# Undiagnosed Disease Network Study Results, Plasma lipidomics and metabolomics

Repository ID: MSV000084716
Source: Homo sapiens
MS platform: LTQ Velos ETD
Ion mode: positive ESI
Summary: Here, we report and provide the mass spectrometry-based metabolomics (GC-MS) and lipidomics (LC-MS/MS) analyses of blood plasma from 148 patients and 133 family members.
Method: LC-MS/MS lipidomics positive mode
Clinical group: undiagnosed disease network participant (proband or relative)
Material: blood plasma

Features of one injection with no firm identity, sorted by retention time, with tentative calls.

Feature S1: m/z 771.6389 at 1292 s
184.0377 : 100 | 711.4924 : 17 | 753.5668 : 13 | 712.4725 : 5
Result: Tentatively the lipid SM 39:2;O2 (C44H87N2O6P, [M+H]+). This scan alone may not settle the call. (p = 0.60).
Annotated peaks: 184.0377 C4H11NO5P+

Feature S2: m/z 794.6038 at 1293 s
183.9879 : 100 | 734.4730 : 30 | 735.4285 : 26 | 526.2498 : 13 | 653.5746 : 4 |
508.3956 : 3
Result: Ion formula probably C46H85NO7P+.

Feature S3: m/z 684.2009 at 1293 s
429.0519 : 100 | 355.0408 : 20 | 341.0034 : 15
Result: Likely siloxane background ion. This scan alone may not settle the call. (p = 0.93)

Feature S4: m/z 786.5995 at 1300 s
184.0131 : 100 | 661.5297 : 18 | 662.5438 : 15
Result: Ion formula probably C44H85NO8P+. (p = 0.61).
Annotated peaks: 661.5297 C41H74O4P+

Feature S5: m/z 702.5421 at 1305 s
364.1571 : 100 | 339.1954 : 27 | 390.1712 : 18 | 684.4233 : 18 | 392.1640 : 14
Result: Composition C39H77NO7P+; not identified further. This scan alone may not settle the call.

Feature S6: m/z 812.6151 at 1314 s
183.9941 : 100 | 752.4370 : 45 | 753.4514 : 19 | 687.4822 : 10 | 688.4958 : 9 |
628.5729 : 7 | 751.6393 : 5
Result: Probably PC 38:3, C46H86NO8P, as [M+H]+. This scan alone may not settle the call. (p = 0.79).
Annotated peaks: 687.4822 C37H70NO8P+•

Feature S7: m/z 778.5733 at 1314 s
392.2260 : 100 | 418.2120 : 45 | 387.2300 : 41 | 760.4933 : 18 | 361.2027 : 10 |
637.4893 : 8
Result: Composition C45H81NO7P+; not identified further. Class: Glycerophospholipids. This scan alone may not settle the call. (p = 0.95)

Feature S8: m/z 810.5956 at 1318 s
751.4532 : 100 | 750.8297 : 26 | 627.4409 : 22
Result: Ion formula probably C44H86NNaO8P+. This scan alone may not settle the call. Much of the strong signal is not assigned to this ion.

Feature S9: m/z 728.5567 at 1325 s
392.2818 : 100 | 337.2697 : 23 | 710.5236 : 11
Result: Ion formula probably C41H79NO7P+.

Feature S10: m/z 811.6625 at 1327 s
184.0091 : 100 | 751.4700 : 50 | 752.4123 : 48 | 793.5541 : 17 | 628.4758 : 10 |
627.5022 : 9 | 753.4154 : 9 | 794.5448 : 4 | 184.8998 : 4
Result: Ion formula probably C47H92N2O6P+. This scan alone may not settle the call. Much of the strong signal is not assigned to this ion.

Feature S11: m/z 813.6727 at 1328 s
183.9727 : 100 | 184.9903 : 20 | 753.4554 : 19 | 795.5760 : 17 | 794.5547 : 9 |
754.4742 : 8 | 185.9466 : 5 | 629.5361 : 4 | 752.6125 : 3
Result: Ion formula probably C47H92N2O6P+. The selected precursor is its M+2 isotope peak.

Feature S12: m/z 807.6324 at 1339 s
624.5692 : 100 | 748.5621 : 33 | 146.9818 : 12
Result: Tentatively the lipid SM 40:2;O2 (C45H89N2O6P, [M+Na]+). (p = 0.51).
Annotated peaks: 748.5621 C42H80NNaO6P+; 146.9818 C2H5NaO4P+

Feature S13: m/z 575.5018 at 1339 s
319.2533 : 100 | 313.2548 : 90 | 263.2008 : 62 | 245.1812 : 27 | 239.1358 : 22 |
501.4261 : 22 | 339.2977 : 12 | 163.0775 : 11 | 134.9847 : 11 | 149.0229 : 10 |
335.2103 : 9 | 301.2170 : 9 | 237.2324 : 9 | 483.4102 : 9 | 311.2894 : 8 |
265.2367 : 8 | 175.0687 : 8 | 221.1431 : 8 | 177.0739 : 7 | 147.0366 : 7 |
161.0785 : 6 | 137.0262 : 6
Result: Composition C37H67O4+; not identified further. This scan alone may not settle the call.

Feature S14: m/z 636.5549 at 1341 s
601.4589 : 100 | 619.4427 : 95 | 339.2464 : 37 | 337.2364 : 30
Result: Ion formula probably C39H74NO5+. This scan alone may not settle the call. Much of the strong signal is not assigned to this ion.

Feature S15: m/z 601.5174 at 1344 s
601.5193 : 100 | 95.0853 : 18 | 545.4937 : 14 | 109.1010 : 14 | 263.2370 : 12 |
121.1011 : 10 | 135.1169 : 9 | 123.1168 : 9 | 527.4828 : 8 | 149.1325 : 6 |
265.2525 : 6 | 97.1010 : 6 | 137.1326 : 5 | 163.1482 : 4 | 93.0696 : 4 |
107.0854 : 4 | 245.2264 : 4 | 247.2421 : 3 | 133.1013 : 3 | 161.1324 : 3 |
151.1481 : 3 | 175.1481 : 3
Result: Ion formula probably C39H69O4+. (p = 0.85).
Annotated peaks: 601.5193 C39H69O4+ (precursor); 545.4937 C36H65O3+; 527.4828 C36H63O2+; 265.2525 C18H33O+; 263.2370 C18H31O+; 247.2421 C18H31+; 245.2264 C18H29+; 175.1481 C13H19+; 163.1482 C12H19+; 161.1324 C12H17+; 151.1481 C11H19+; 149.1325 C11H17+; 137.1326 C10H17+; 135.1169 C10H15+; 133.1013 C10H13+; 123.1168 C9H15+; 121.1011 C9H13+; 109.1010 C8H13+; 107.0854 C8H11+; 97.1010 C7H13+; 95.0853 C7H11+; 93.0696 C7H9+
